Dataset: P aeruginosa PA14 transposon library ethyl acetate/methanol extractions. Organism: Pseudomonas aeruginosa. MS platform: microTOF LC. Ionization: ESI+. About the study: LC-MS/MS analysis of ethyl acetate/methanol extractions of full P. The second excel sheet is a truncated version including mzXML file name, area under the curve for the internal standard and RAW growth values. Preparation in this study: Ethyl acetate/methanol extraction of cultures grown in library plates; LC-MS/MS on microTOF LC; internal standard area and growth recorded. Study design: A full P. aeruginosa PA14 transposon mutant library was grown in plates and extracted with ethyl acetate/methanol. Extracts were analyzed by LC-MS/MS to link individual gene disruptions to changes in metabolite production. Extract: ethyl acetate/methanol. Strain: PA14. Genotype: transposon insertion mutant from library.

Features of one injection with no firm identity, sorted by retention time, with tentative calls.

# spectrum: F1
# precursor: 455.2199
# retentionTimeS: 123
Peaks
215.140 [999] = C10H19N2O3+
245.116 [189]
216.143 [166]
70.069 [119]
169.136 [102]
209.096 [84] = C15H13O+
84.047 [75]
256.088 [66]
301.119 [64]
264.096 [63]
167.073 [59]
179.021 [59]
309.113 [56]
327.191 [56] = C16H27N2O5+
C20H31N4O8+; most likely C20H30N4O8 as [M+H]+. No structure assigned. This scan alone may not settle the call. (p = 0.84).
Chance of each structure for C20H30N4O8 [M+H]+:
CC(C)C(NC(=O)C1CCCN1C(=O)C(CCC(=O)O)NC(=O)C1CCC(=O)N1)C(=O)O (in silico) (0.13)
something else (0.87)

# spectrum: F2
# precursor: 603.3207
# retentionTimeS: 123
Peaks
244.129 [999] = C10H18N3O4+
197.128 [280] = C10H17N2O2+
360.197 [242] = C24H26NO2+
147.077 [212] = C5H11N2O3+
245.131 [181]
169.135 [170] = C9H17N2O+
603.319 [142] = precursor
407.193 [132]
504.240 [123]
203.105 [82]
226.124 [72] = C15H16NO+
227.104 [65]
70.066 [64] = C4H8N+
261.125 [63]
Tentative composition C29H43N6O8+. This scan alone may not settle the call. (p = 0.68).
Chance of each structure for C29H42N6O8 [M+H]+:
CC(C)C(N)C(=O)N1CCCC1C(=O)NC(Cc1ccc(O)cc1)C(=O)N1CCCC1C(=O)NC(CCC(N)=O)C(=O)O (0.24)
something else (0.76)

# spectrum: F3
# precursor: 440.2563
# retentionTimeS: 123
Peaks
212.104 [999]
184.111 [312] = C13H14N+
183.149 [309] = C10H19N2O+
196.061 [268]
211.144 [266] = C11H19N2O2+
327.171 [242] = C19H23N2O3+
229.154 [223] = C11H21N2O3+
116.071 [204] = C5H10NO2+
213.094 [184]
167.084 [174] = C13H11+
230.116 [171]
195.082 [139] = C14H11O+
264.138 [139] = C18H18NO+
286.173 [114]
C20H34N5O6+; most likely C20H33N5O6 as [M+H]+. No structure assigned. This scan alone may not settle the call. (p = 0.71)

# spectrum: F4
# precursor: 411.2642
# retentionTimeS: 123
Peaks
213.126 [999] = C15H17O+
84.082 [178] = C5H10N+
116.076 [175]
147.073 [164]
120.087 [129]
306.117 [114]
283.134 [108]
291.105 [108]
263.102 [102]
197.122 [96] = C5H17N4O4+
256.088 [96]
281.100 [96]
187.075 [93] = C12H11O2+
244.127 [93] = C10H18N3O4+
C20H35N4O5+; most likely C20H34N4O5 as [M+H]+. No structure assigned. This scan alone may not settle the call. (p = 0.77).
Chance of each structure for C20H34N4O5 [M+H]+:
CC(C)C(N)C(=O)NC(C(=O)N1CCCC1C(=O)N1CCCC1C(=O)O)C(C)C (0.28)
CC(C)C(N)C(=O)N1CCCC1C(=O)OC(=O)C1CCCN1C(=O)C(N)C(C)C (0.06)
Pro-Val-Val-Pro, CC(C)C(NC(=O)C1CCCN1)C(=O)NC(C(=O)N1CCCC1C(=O)O)C(C)C (0.03)
something else (0.63)

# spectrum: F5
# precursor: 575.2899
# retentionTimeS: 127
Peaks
428.211 [999]
217.128 [909] = C8H17N4O3+
230.114 [765] = C9H16N3O4+
245.128 [513] = C14H17N2O2+
331.160 [361]
231.116 [304]
244.130 [254]
226.116 [246]
215.142 [232] = C15H19O+
234.111 [205]
70.068 [193]
198.124 [189] = C9H16N3O2+
120.084 [185]
243.133 [158]
[M+H]+ of C27H38N6O8; a weak lead is NC(=O)CCC(NC(=O)C1CCCN1C(=O)C1CCCN1C(=O)C(N)Cc1ccccc1)C(=O)NC(CO)C(=O)O or something close to it. This scan alone may not settle the call. (p = 0.58).
Chance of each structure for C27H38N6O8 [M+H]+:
NC(=O)CCC(NC(=O)C1CCCN1C(=O)C1CCCN1C(=O)C(N)Cc1ccccc1)C(=O)NC(CO)C(=O)O (0.58)
something else (0.42)

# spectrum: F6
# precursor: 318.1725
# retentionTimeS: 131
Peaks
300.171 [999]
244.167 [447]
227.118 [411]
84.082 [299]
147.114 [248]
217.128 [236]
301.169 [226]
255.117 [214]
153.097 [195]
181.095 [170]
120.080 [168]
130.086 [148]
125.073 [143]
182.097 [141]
Tentative composition C18H24NO4+. This scan alone may not settle the call. Much of the strong signal is not assigned to this ion.

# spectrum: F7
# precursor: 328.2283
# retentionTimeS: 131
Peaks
229.156 [999] = C11H21N2O3+
215.142 [289] = C15H19O+
70.067 [170]
230.155 [161] = C15H20NO+
213.123 [116] = C10H17N2O3+
169.137 [105]
276.171 [62] = C15H22N3O2+
208.110 [59]
183.145 [55]
86.094 [47]
72.084 [40]
184.149 [38]
181.101 [34]
216.149 [33]
[M+H]+ of C16H29N3O4; a weak lead is Ile-Pro-Val, CCC(C)C(N)C(=O)N1CCCC1C(=O)NC(C(=O)O)C(C)C or something close to it. Class: Carboxylic acids and derivatives. (p = 0.52).
Chance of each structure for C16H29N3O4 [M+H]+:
Diprotin B, CC(C)CC(NC(=O)C1CCCN1C(=O)C(N)C(C)C)C(=O)O (0.30)
CCC(C)C(NC(=O)C1CCCN1C(=O)C(N)C(C)C)C(=O)O (0.30)
Ile-Pro-Val, CCC(C)C(N)C(=O)N1CCCC1C(=O)NC(C(=O)O)C(C)C (0.06)
something else (0.34)

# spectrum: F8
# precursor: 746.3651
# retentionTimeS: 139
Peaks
244.165 [999] = C11H22N3O3+
746.355 [466] = precursor
217.134 [375]
682.357 [285]
259.078 [183]
488.289 [162]
226.158 [115] = C16H20N+
245.166 [104]
147.118 [93] = C11H15+
264.137 [89]
683.368 [88] = C35H51N6O8+
167.082 [86] = C8H11N2O2+
475.208 [86]
242.155 [82]
C35H52N7O9S+; most likely C35H51N7O9S as [M+H]+. No structure assigned. (p = 0.88).
Chance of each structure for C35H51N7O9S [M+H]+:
CS(=O)CCC(NC(=O)C1CCC(=O)N1)C(=O)N1CCCC1C(=O)NC(Cc1ccccc1)C(=O)N1CCCC1C(=O)NC(CCCCN)C(=O)O (in silico) (0.22)
something else (0.78)

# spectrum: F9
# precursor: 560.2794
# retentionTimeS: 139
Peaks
245.115 [999]
169.098 [368] = C8H13N2O2+
141.102 [153] = C7H13N2O+
298.158 [87]
217.130 [80] = C8H17N4O3+
246.117 [79]
120.083 [76]
316.166 [70]
227.102 [64] = C10H15N2O4+
247.116 [60]
392.186 [59]
199.110 [45]
218.134 [34]
489.233 [33]
[M+H]+ of C27H37N5O8; probably CC(N)C(=O)N1CCCC1C(=O)NC(Cc1ccccc1)C(=O)N1CCCC1C(=O)NC(CCC(=O)O)C(=O)O or a near isomer. Class: Polypeptides. (p = 0.76).
Chance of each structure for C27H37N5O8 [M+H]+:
CC(N)C(=O)N1CCCC1C(=O)NC(Cc1ccccc1)C(=O)N1CCCC1C(=O)NC(CCC(=O)O)C(=O)O (0.76)
something else (0.24)

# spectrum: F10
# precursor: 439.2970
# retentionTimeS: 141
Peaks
183.150 [999] = C10H19N2O+
211.145 [760] = C11H19N2O2+
229.158 [711] = C16H21O+
213.125 [325] = C10H17N2O3+
326.206 [274] = C16H28N3O4+
337.143 [180]
86.098 [172] = C5H12N+
327.207 [131]
184.152 [125]
116.072 [120] = C5H10NO2+
225.111 [118] = C12H17O4+
328.214 [108]
324.227 [96] = C17H30N3O3+
73.952 [88]
C22H39N4O5+; most likely C22H38N4O5 as [M+H]+. No structure assigned. Class: Polypeptides. This scan alone may not settle the call. (p = 0.85).
Chance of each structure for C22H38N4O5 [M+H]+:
CCC(C)C(N)C(=O)N1CCCC1C(=O)NC(CC(C)C)C(=O)N1CCCC1C(=O)O (in silico) (0.06)
CC(C)CC(N)C(=O)N1CCCC1C(=O)NC(CC(C)C)C(=O)N1CCCC1C(=O)O (in silico) (0.05)
CCC(C)C(NC(=O)C1CCCN1C(=O)C(N)CC(C)C)C(=O)N1CCCC1C(=O)O (in silico) (0.03)
something else (0.86)

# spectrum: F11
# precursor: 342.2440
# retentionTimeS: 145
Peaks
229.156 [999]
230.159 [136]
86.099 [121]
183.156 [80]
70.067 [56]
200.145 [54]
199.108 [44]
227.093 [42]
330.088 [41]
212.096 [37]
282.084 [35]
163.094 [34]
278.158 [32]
Tentative composition C22H32NO2+. This scan alone may not settle the call. Much of the strong signal is not assigned to this ion.

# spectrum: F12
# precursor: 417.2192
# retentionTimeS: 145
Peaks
155.083 [999] = C7H11N2O2+
127.088 [879] = C6H11N2O+
120.081 [231] = C8H10N+
156.091 [149]
104.052 [147]
70.066 [115] = C4H8N+
289.008 [113]
263.141 [111]
116.069 [106]
217.138 [98]
121.088 [89]
302.144 [87]
307.020 [76]
201.123 [73] = C9H17N2O3+
C21H29N4O5+; most likely C21H28N4O5 as [M+H]+. No structure assigned. This scan alone may not settle the call. (p = 0.87).
Chance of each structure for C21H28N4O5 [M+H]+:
NCC(=O)N1CCCC1C(=O)NC(Cc1ccccc1)C(=O)N1CCCC1C(=O)O (in silico) (0.12)
something else (0.88)

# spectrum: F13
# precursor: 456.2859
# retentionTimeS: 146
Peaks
263.141 [999]
360.197 [560]
243.129 [375] = C6H19N4O6+
169.135 [317] = C9H17N2O+
242.156 [311] = C16H20NO+
226.121 [308]
358.189 [262] = C18H24N5O3+
229.118 [238] = C10H17N2O4+
215.140 [231] = C10H19N2O3+
244.131 [210]
211.148 [201] = C16H19+
347.189 [134]
357.212 [128] = C16H29N4O5+
197.137 [122]
C21H38N5O6+; most likely C21H37N5O6 as [M+H]+. No structure assigned. This scan alone may not settle the call. (p = 0.87).
Chance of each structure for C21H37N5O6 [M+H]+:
CC(C)CC(NC(=O)C(CCC(N)=O)NC(=O)C1CCCN1C(=O)C(N)C(C)C)C(=O)O (in silico) (0.12)
CCC(C)C(NC(=O)C(CCC(N)=O)NC(=O)C1CCCN1C(=O)C(N)C(C)C)C(=O)O (in silico) (0.04)
something else (0.84)

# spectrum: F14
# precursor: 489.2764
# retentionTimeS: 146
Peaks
233.129 [999] = C13H17N2O2+
261.121 [809]
211.145 [643] = C11H19N2O2+
183.149 [564] = C10H19N2O+
279.137 [512] = C19H19O2+
136.076 [417] = C8H10NO+
245.128 [297] = C14H17N2O2+
376.192 [188] = C24H26NO3+
70.067 [172]
244.133 [156] = C15H18NO2+
374.195 [142] = C21H28NO5+
217.135 [140] = C13H17N2O+
227.102 [125] = C10H15N2O4+
280.131 [123]
Tentative composition C25H37N4O6+. This scan alone may not settle the call. (p = 0.71).
Chance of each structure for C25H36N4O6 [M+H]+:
CC(C)CC(N)C(=O)N1CCCC1C(=O)NC(Cc1ccc(O)cc1)C(=O)N1CCCC1C(=O)O (0.21)
CCC(C)C(N)C(=O)N1CCCC1C(=O)NC(Cc1ccc(O)cc1)C(=O)N1CCCC1C(=O)O (in silico) (0.03)
something else (0.76)

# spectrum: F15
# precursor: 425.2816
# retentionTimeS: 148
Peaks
211.145 [999] = C11H19N2O2+
169.135 [527] = C9H17N2O+
183.151 [509] = C10H19N2O+
197.131 [509] = C15H17+
212.152 [166]
215.141 [151]
312.194 [150]
198.133 [114]
184.150 [113]
170.136 [101]
116.074 [99]
86.099 [63]
70.070 [62]
310.206 [55]
C21H37N4O5+; most likely C21H36N4O5 as [M+H]+. No structure assigned. This scan alone may not settle the call. (p = 0.84).
Chance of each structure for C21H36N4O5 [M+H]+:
CC(C)CC(N)C(=O)N1CCCC1C(=O)NC(C(=O)N1CCCC1C(=O)O)C(C)C (in silico) (0.12)
CCC(C)C(N)C(=O)N1CCCC1C(=O)NC(C(=O)N1CCCC1C(=O)O)C(C)C (in silico) (0.04)
something else (0.84)

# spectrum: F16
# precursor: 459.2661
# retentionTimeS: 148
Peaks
263.140 [999]
360.192 [855] = C19H26N3O4+
169.135 [322] = C9H17N2O+
264.144 [273]
361.194 [180]
70.069 [168]
197.131 [130]
170.142 [112]
201.124 [80] = C9H17N2O3+
72.082 [76] = C4H10N+
195.118 [74] = C15H15+
141.136 [71]
362.199 [70]
229.159 [60] = C16H21O+
Tentative composition C24H35N4O5+. This scan alone may not settle the call. (p = 0.77)

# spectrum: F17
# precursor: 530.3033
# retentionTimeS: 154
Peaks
229.154 [999] = C11H21N2O3+
155.080 [333] = C7H11N2O2+
127.088 [169] = C6H11N2O+
286.179 [140]
245.127 [119]
217.135 [111] = C13H17N2O+
284.136 [105]
276.078 [99]
70.065 [94] = C4H8N+
383.219 [91]
302.153 [87] = C16H20N3O3+
120.086 [85]
230.152 [85]
270.143 [84]
[M+H]+ of C27H39N5O6; a weak lead is CCC(C)C(NC(=O)C1CCCN1C(=O)CNC(=O)C1CCCN1C(=O)C(N)Cc1ccccc1)C(=O)O or something close to it. Class: Polypeptides. This scan alone may not settle the call. (p = 0.52).
Chance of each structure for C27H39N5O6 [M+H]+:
CCC(C)C(NC(=O)C1CCCN1C(=O)CNC(=O)C1CCCN1C(=O)C(N)Cc1ccccc1)C(=O)O (0.33)
CC(C)CC(NC(=O)C1CCCN1C(=O)CNC(=O)C1CCCN1C(=O)C(N)Cc1ccccc1)C(=O)O (in silico) (0.07)
CCC(C)C(NC(=O)C1CCCN1C(=O)C(Cc1ccccc1)NC(=O)C1CCCN1C(=O)CN)C(=O)O (0.03)
something else (0.57)

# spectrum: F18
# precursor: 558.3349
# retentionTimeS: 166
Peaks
360.192 [999] = C19H26N3O4+
263.139 [901] = C14H19N2O3+
361.195 [207]
171.153 [104]
229.152 [90] = C11H21N2O3+
230.157 [88]
217.109 [70]
265.142 [70]
286.112 [65] = C10H16N5O5+
327.214 [61] = C18H31O5+
326.204 [55]
199.143 [51]
159.097 [50]
214.086 [49] = C13H12NO2+
C29H44N5O6+; most likely C29H43N5O6 as [M+H]+. No structure assigned. This scan alone may not settle the call. (p = 0.85)

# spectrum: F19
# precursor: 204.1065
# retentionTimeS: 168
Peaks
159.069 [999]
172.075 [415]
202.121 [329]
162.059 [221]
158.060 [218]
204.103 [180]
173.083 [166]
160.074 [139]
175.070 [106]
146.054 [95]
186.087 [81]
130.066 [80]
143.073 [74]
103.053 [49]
Reads as calcium adduct ion (CaC9H19NNa+). (p = 0.77)

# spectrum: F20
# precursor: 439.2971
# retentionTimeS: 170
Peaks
326.210 [999]
229.156 [823]
183.150 [646] = C10H19N2O+
211.145 [482] = C11H19N2O2+
327.213 [149]
230.156 [143] = C15H20NO+
86.098 [140] = C5H12N+
98.061 [87] = C5H8NO+
70.067 [73]
269.070 [65]
212.148 [53]
288.122 [51]
260.164 [49] = C16H22NO2+
371.189 [49]
Tentative composition C22H39N4O5+. This scan alone may not settle the call. (p = 0.67)

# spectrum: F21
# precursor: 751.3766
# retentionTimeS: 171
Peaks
489.237 [999]
263.140 [559] = C14H19N2O3+
209.090 [423]
326.177 [406]
136.077 [340] = C8H10NO+
342.179 [272]
261.127 [255] = C19H17O+
374.163 [241]
169.134 [219] = C9H17N2O+
315.171 [173]
392.184 [150]
281.111 [148]
360.190 [145]
490.245 [136]
[M+H]+ of C38H50N6O10; a weak lead is CC(C)C(NC(=O)C1CCCN1C(=O)C(N)Cc1ccc(O)cc1)C(=O)NC(CCC(=O)O)C(=O)N1CCCC1C(=O)NC(Cc1ccccc1)C(=O)O or something close to it. This scan alone may not settle the call. (p = 0.52).
Chance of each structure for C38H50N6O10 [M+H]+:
CC(C)C(NC(=O)C1CCCN1C(=O)C(N)Cc1ccc(O)cc1)C(=O)NC(CCC(=O)O)C(=O)N1CCCC1C(=O)NC(Cc1ccccc1)C(=O)O (0.52)
something else (0.48)

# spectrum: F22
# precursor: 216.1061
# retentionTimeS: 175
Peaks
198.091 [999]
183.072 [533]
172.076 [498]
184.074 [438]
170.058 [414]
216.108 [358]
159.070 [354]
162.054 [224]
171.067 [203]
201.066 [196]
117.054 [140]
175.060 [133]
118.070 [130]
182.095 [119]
Reads as calcium adduct ion (CaC12H18N+). This scan alone may not settle the call. (p = 0.71)

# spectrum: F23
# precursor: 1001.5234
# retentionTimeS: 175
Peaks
230.114 [999]
365.222 [687]
337.223 [684]
1001.514 [584] = precursor
594.325 [548]
233.127 [377]
366.219 [310]
211.141 [301]
252.136 [282]
338.220 [244]
155.084 [242] = C12H11+
399.208 [231]
772.417 [201]
773.403 [163]
Tentative composition C50H69N10O12+. This scan alone may not settle the call. (p = 0.72).
Chance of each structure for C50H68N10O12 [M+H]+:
CCC(C)C(NC(=O)C1CCCN1C(=O)CNC(=O)C1CCCN1C(=O)C(Cc1ccccc1)NC(=O)C1CCCN1C(=O)C(N)Cc1ccc(O)cc1)C(=O)N1CCCC1C(=O)NC(CC(N)=O)C(=O)O (0.13)
something else (0.87)

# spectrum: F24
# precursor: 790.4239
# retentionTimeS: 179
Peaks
383.230 [999]
229.155 [415] = C11H21N2O3+
261.120 [195]
233.131 [167] = C18H17+
286.174 [132]
384.229 [120]
217.137 [79]
530.304 [77]
287.172 [74]
120.083 [68]
245.130 [62]
337.215 [59]
136.073 [51] = C3H10N3O3+
408.196 [50]
Tentative composition C41H56N7O9+. This scan alone may not settle the call. (p = 0.52).
Chance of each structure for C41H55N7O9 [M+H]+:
CCC(C)C(NC(=O)C1CCCN1C(=O)CNC(=O)C1CCCN1C(=O)C(Cc1ccccc1)NC(=O)C1CCCN1C(=O)C(N)Cc1ccc(O)cc1)C(=O)O (0.30)
something else (0.70)

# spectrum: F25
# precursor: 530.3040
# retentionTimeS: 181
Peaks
229.153 [999] = C11H21N2O3+
155.081 [286] = C7H11N2O2+
127.093 [225]
230.157 [190]
274.154 [138]
183.146 [111]
112.987 [99] = C4HO4+
286.179 [96]
186.064 [89]
358.137 [89] = C18H20N3O5+
376.218 [86]
204.123 [81]
288.197 [79] = C18H26NO2+
331.154 [79] = C19H23O5+
[M+H]+ of C27H39N5O6; a weak lead is CCC(C)C(NC(=O)C1CCCN1C(=O)CNC(=O)C1CCCN1C(=O)C(N)Cc1ccccc1)C(=O)O or something close to it. Class: Polypeptides. This scan alone may not settle the call. (p = 0.51).
Chance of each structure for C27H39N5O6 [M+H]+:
CCC(C)C(NC(=O)C1CCCN1C(=O)CNC(=O)C1CCCN1C(=O)C(N)Cc1ccccc1)C(=O)O (0.29)
CC(C)CC(NC(=O)C1CCCN1C(=O)CNC(=O)C1CCCN1C(=O)C(N)Cc1ccccc1)C(=O)O (in silico) (0.07)
CCC(C)C(NC(=O)C1CCCN1C(=O)C(Cc1ccccc1)NC(=O)C1CCCN1C(=O)CN)C(=O)O (0.03)
something else (0.61)

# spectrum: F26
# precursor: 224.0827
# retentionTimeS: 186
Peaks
179.060 [999] = C12H7N2+
207.055 [630] = C13H7N2O+
152.051 [175] = C11H6N+
208.056 [149]
171.055 [130] = C10H7N2O+
150.033 [126]
180.067 [92]
197.078 [83]
184.070 [79]
79.041 [68]
181.069 [62]
110.072 [49]
120.052 [43]
176.988 [43]
Likely phenazine-1-carboxamide, NC(=O)c1cccc2nc3ccccc3nc12 (C13H9N3O, [M+H]+). Class: Diazanaphthalenes. (p = 0.90).
Chance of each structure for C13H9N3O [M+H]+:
phenazine-1-carboxamide, NC(=O)c1cccc2nc3ccccc3nc12 (0.90)
something else (0.10)

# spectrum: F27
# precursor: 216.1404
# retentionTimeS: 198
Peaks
159.067 [999]
216.137 [847] = precursor
130.064 [378] = C9H8N+
172.070 [185]
175.060 [177]
116.056 [156]
167.074 [156]
120.045 [111] = C7H6NO+
141.993 [107]
160.063 [86]
183.068 [82]
C14H18NO+; most likely C14H17NO as [M+H]+. No structure assigned. This scan alone may not settle the call. (p = 0.75)

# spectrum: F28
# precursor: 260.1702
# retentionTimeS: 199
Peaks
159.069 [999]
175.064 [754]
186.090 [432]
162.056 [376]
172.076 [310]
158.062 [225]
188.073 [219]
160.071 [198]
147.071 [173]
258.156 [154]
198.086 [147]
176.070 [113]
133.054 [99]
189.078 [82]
Reads as calcium adduct ion (CaC15H26N+). (p = 0.82)

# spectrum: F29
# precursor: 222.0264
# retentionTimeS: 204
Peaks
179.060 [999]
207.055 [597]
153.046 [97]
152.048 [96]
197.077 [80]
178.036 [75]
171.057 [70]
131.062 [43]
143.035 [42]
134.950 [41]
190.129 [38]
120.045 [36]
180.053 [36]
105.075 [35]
Reads as calcium adduct ion (CaC9H12NOS+). (p = 0.74)
